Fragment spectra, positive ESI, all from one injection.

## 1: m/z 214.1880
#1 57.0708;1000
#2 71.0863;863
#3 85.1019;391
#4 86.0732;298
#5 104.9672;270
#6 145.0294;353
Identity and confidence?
Tentative composition C13H25O2+. The selected precursor is its M+1 isotope peak. Retention time: 2197 s.

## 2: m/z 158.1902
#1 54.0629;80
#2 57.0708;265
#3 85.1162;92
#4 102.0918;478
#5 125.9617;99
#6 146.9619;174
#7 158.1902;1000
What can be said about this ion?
The ion is C10H24N+. Retention time: 2225 s.

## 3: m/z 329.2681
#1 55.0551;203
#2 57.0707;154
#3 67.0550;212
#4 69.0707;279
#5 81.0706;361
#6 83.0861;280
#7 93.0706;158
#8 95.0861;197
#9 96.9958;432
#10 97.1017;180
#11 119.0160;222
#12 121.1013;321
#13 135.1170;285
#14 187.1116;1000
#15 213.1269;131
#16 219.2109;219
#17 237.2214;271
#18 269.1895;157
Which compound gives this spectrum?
The ion is C19H37O4+. Likely class: Glycerolipids. Retention time: 2248 s.
Annotated peaks: 237.2214: C16H29O+ (loss of C3H8O3) | 219.2109: C16H27+ | 135.1170: C10H15+ | 121.1013: C9H13+ | 97.1017: C7H13+ | 95.0861: C7H11+ | 93.0706: C7H9+ | 83.0861: C6H11+ | 81.0706: C6H9+ | 69.0707: C5H9+ | 67.0550: C5H7+ | 57.0707: C4H9+ | 55.0551: C4H7+

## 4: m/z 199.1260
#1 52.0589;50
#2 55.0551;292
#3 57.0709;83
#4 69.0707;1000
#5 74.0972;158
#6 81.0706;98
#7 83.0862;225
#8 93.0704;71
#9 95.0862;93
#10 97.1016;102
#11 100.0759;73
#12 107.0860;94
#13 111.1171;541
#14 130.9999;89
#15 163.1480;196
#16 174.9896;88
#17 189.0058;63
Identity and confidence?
Tentative composition C10H19N2S+. Retention time: 2267 s.
Annotated peaks: 111.1171: C8H15+ (loss of C2H4N2S) | 107.0860: C8H11+ (loss of C2H8N2S) | 97.1016: C7H13+ | 95.0862: C7H11+ | 93.0704: C7H9+ | 83.0862: C6H11+ | 81.0706: C6H9+ | 74.0972: C4H12N+ | 69.0707: C5H9+ | 57.0709: C4H9+ | 55.0551: C4H7+

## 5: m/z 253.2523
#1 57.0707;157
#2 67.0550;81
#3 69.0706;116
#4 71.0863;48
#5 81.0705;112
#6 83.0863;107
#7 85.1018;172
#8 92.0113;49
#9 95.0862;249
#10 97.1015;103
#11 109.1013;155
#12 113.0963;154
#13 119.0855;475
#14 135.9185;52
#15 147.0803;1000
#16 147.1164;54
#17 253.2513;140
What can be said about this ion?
Tentative composition C17H33O+. Retention time: 2235 s.

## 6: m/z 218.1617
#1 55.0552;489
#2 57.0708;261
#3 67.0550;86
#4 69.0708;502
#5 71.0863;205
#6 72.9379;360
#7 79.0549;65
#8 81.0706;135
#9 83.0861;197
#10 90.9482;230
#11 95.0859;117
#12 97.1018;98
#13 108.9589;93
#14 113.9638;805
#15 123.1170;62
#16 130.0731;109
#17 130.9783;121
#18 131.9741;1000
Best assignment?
Tentative composition C15H21O+. The selected precursor is its M+1 isotope peak. Retention time: 2254 s.

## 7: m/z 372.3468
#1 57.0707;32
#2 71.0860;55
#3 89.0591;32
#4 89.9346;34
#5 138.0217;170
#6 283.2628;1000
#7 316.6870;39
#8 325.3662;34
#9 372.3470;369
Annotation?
The ion is C22H46NO3+. Retention time: 2232 s.

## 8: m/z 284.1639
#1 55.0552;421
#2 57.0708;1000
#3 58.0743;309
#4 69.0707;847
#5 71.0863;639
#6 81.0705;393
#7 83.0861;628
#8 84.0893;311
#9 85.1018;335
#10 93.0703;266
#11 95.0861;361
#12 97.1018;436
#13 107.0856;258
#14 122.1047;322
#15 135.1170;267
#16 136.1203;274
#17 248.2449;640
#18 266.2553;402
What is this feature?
Tentative composition C18H22NO2+. Retention time: 2198 s.
Annotated peaks: 135.1170: C10H15+ | 107.0856: C8H11+ | 97.1018: C7H13+ | 95.0861: C7H11+ | 93.0703: C7H9+ | 85.1018: C6H13+ | 83.0861: C6H11+ | 81.0705: C6H9+ | 71.0863: C5H11+ | 69.0707: C5H9+ | 57.0708: C4H9+ | 55.0552: C4H7+

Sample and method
MS platform: Q Exactive
Run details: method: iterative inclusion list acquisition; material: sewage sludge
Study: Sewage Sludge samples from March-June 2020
